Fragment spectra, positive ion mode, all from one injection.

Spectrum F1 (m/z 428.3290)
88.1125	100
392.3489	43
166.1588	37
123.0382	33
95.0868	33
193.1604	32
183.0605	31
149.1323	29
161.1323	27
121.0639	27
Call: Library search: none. No formula scored well. Low-mass fragments fit 166.1588 C11H20N+, 161.1323 C12H17+, 149.1323 C11H17+, 88.1125 C5H14N+. Observed at 614 s.

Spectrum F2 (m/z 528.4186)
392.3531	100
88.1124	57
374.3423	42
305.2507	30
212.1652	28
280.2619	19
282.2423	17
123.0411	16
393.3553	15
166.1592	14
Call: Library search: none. No formula scored well. Low-mass fragments fit 166.1592 C11H20N+, 88.1124 C5H14N+. Observed at 616 s.

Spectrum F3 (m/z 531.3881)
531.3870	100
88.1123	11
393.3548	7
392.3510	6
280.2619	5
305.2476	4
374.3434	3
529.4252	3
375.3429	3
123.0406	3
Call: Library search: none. No formula scored well. Low-mass fragments fit 88.1123 C5H14N+. Observed at 618 s.

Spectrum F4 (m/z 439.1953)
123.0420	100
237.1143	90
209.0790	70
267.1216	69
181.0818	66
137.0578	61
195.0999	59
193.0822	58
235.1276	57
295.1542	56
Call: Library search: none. No formula scored well. Observed at 622 s.

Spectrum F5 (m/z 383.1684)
123.0418	100	C5H8NaO2+
137.0574	50	C6H10NaO2+
183.0609	40
209.0771	39
181.0863	38	C10H13O3+
179.0676	36	C8H12NaO3+
193.0843	33	C9H14NaO3+
121.0638	31
255.1196	31	C11H20NaO5+
381.1855	31
Call: Likely formula C17H28O8 ([M+Na]+, ion C17H28NaO8+). Estimated probability 0.86. Observed at 631 s.

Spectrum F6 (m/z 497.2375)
123.0413	100	C5H8NaO2+
181.0832	58	C8H14NaO3+
193.0837	56	C9H14NaO3+
237.1068	50
179.0673	46	C8H12NaO3+
137.0553	45
223.0923	43
195.0997	40	C9H16NaO3+
209.0793	40	C9H14NaO4+
251.1252	38	C12H20NaO4+
Call: Tentative composition C23H38NaO10+. This scan alone may not settle the call. Estimated probability 0.56. Observed at 640 s.

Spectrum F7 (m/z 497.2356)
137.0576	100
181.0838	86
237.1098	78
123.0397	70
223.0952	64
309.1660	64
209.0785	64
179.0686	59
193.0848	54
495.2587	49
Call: Tentative composition C23H38NaO10+. This scan alone may not settle the call. Observed at 644 s.

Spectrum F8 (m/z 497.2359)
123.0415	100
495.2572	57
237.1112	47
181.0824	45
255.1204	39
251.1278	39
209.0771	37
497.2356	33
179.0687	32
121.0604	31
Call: Tentative composition C23H38NaO10+. Observed at 646 s.

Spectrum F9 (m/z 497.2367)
123.0409	100	C5H8NaO2+
181.0848	90
237.1133	84	C13H17O4+
193.0864	75	C11H13O3+
195.0987	66	C9H16NaO3+
177.0885	54	C9H14NaO2+
209.0805	52	C11H13O4+
251.1246	50	C12H20NaO4+
295.1532	49	C16H23O5+
223.0965	45	C12H15O4+
Call: Likely formula C23H38O10 ([M+Na]+, ion C23H38NaO10+). Estimated probability 0.87. Observed at 661 s.

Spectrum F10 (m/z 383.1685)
209.0776	100	C9H14NaO4+
123.0425	87	C5H8NaO2+
255.1205	87	C11H20NaO5+
137.0568	64	C6H10NaO2+
237.1138	55
223.0947	39	C10H16NaO4+
381.1915	35
197.0791	32	C8H14NaO4+
121.0592	32
253.1075	30	C13H17O5+
Call: Likely formula C17H28O8 ([M+Na]+, ion C17H28NaO8+). Estimated probability 0.86. Observed at 662 s.

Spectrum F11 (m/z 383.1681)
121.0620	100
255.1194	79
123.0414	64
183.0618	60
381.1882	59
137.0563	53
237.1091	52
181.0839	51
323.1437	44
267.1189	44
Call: Tentative composition C17H28NaO8+. Observed at 663 s.

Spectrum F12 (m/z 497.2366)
123.0433	100	C7H7O2+
181.0844	55	C8H14NaO3+
137.0569	52	C6H10NaO2+
237.1103	43	C11H18NaO4+
209.0787	43	C9H14NaO4+
497.2361	37	C23H38NaO10+ (precursor)
253.1065	35	C13H17O5+
495.2586	34
223.0938	32	C10H16NaO4+
235.1339	30	C14H19O3+
Call: Likely formula C23H38O10 ([M+Na]+, ion C23H38NaO10+). This scan alone may not settle the call. Estimated probability 0.75. Observed at 684 s.

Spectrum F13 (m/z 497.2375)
123.0416	100	C5H8NaO2+
181.0833	58	C8H14NaO3+
179.0693	37
251.1240	35
137.0586	35
237.1087	33
223.0947	31	C10H16NaO4+
163.0739	28	C8H12NaO2+
193.0865	28	C11H13O3+
209.0769	25
Call: Likely formula C23H38O10 ([M+Na]+, ion C23H38NaO10+). This scan alone may not settle the call. Estimated probability 0.75. Observed at 688 s.

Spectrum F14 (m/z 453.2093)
123.0416	100	C5H8NaO2+
209.0817	79	C11H13O4+
237.1103	60	C11H18NaO4+
177.0909	41	C11H13O2+
265.1000	41
166.0629	39	C9H10O3+•
149.0577	39	C7H10NaO2+
451.2626	38
235.1329	38	C14H19O3+
221.1169	38	C13H17O3+
Call: Tentative composition C21H34NaO9+. This scan alone may not settle the call. Estimated probability 0.73. Observed at 689 s.

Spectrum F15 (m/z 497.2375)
123.0425	100	C5H8NaO2+
181.0856	97	C10H13O3+
209.0793	69	C9H14NaO4+
237.1105	62	C11H18NaO4+
179.0681	58	C8H12NaO3+
195.1014	55	C11H15O3+
251.1260	55	C12H20NaO4+
197.0823	47
497.2425	46
223.0969	45	C12H15O4+
Call: Tentative composition C23H38NaO10+. Estimated probability 0.65. Observed at 692 s.

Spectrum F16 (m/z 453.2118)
209.0787	100	C9H14NaO4+
123.0427	60	C5H8NaO2+
235.1313	50	C12H20NaO3+
451.2646	41
163.0715	40
193.0863	39	C11H13O3+
251.1265	38	C12H20NaO4+
181.0850	37
137.0564	33
265.1000	31
Call: Tentative composition C21H34NaO9+. This scan alone may not settle the call. Estimated probability 0.77. Observed at 694 s.

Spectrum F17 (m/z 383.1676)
123.0411	100	C5H8NaO2+
209.0793	72	C9H14NaO4+
251.0888	63	C11H16NaO5+
137.0572	52	C6H10NaO2+
237.1076	35
193.0851	34	C11H13O3+
197.0791	34	C8H14NaO4+
195.0974	33
323.1467	33	C15H24NaO6+ (C2H4O2 lost)
253.1044	30	C11H18NaO5+
Call: Likely formula C17H28O8 ([M+Na]+, ion C17H28NaO8+). Estimated probability 0.85. Observed at 697 s.

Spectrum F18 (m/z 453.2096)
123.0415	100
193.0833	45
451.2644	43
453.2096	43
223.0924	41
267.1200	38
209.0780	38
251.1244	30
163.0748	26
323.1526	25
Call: Tentative composition C21H34NaO9+. This scan alone may not settle the call. Observed at 697 s.

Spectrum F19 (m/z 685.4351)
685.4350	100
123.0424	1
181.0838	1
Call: Tentative composition C42H63NaO4P+. This ion alone may not settle the call. Observed at 699 s.

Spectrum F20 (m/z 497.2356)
123.0420	100	C5H8NaO2+
251.1226	62
195.0988	46	C9H16NaO3+
255.1210	39	C11H20NaO5+
267.1194	38
181.0827	37	C8H14NaO3+
137.0576	37	C6H10NaO2+
197.0800	36	C10H13O4+
193.0822	35
295.1503	35
Call: Likely formula C23H38O10 ([M+Na]+, ion C23H38NaO10+). This scan alone may not settle the call. Estimated probability 0.72. Observed at 705 s.

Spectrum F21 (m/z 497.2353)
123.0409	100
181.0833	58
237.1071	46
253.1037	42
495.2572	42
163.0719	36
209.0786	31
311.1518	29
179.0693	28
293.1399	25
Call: Tentative composition C23H38NaO10+. This scan alone may not settle the call. Observed at 706 s.

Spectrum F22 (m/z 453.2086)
123.0424	100	C5H8NaO2+
223.0950	57	C10H16NaO4+
237.1105	50	C11H18NaO4+
451.2315	50
267.1244	42
453.2047	38	C21H34NaO9+ (precursor)
191.0677	36	C9H12NaO3+
451.1943	34
209.0811	33	C11H13O4+
181.0836	30	C8H14NaO3+
Call: Tentative composition C21H34NaO9+. This scan alone may not settle the call. Estimated probability 0.78. Observed at 707 s.

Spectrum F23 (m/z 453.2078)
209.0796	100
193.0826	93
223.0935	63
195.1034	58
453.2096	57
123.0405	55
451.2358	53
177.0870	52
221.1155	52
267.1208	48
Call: Likely formula C21H34O9 ([M+Na]+, ion C21H34NaO9+). Observed at 709 s.

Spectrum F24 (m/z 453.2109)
123.0414	100	C5H8NaO2+
209.0806	96	C11H13O4+
267.1198	90	C12H20NaO5+
121.0613	76
207.0997	74	C10H16NaO3+
221.1140	72
193.0842	67	C9H14NaO3+
453.2119	56	C21H34NaO9+ (precursor)
223.0926	53
195.0995	49	C9H16NaO3+
Call: Tentative composition C21H34NaO9+. This scan alone may not settle the call. Estimated probability 0.75. Observed at 711 s.

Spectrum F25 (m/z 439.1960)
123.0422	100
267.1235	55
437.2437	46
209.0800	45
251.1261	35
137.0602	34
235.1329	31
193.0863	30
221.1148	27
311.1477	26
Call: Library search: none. No formula scored well. Low-mass fragments fit 137.0602 C8H9O2+. Observed at 723 s.

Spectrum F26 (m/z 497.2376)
237.1101	100	C11H18NaO4+
181.0839	89	C8H14NaO3+
123.0431	88
193.0844	65	C9H14NaO3+
137.0580	59	C6H10NaO2+
179.0688	55	C8H12NaO3+
195.1003	54	C9H16NaO3+
235.1291	54
495.2569	48
163.0738	45	C8H12NaO2+
Call: Likely formula C23H38O10 ([M+Na]+, ion C23H38NaO10+). This scan alone may not settle the call. Estimated probability 0.83. Observed at 725 s.

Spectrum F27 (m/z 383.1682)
123.0415	100	C5H8NaO2+
181.0842	87	C8H14NaO3+
209.0791	84	C9H14NaO4+
255.1197	57	C11H20NaO5+
193.0839	53	C9H14NaO3+
121.0640	53	C8H9O+
183.0637	53	C7H12NaO4+
137.0575	48	C6H10NaO2+
237.1098	48	C11H18NaO4+
323.1472	39	C15H24NaO6+ (C2H4O2 lost)
Call: Tentative composition C17H28NaO8+. Estimated probability 0.69. Observed at 726 s.

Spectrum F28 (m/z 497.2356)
123.0420	100	C5H8NaO2+
237.1113	64	C13H17O4+
158.9656	62
179.0675	61	C8H12NaO3+
137.0585	51
497.2337	51	C23H38NaO10+ (precursor)
193.0814	46
265.1025	46
181.0839	46	C8H14NaO3+
267.1184	44
Call: Likely formula C23H38O10 ([M+Na]+, ion C23H38NaO10+). This scan alone may not settle the call. Estimated probability 0.82. Observed at 735 s.

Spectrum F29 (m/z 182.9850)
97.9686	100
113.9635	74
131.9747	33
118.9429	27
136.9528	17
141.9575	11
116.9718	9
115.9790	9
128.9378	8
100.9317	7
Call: Likely inorganic or metal-containing ion. Estimated probability 0.80. Observed at 754 s.

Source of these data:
Instrument: maXis
Study design: Crude synthetic mixtures of N-acyl amides, made with fatty acids of different chain lengths and unsaturation, were analysed by LC-MS/MS. The spectra serve as reference standards for reverse metabolomics searches of public datasets. There is no biological comparison.
This injection: run type: standard; material: synthetic N-acyl amide mixture from C20:2 fatty acid; method: LC-MS/MS positive mode, maXis Q-ToF
Project: Synthetic mixtures of acyl amides
Keywords: acyl amides, lipid
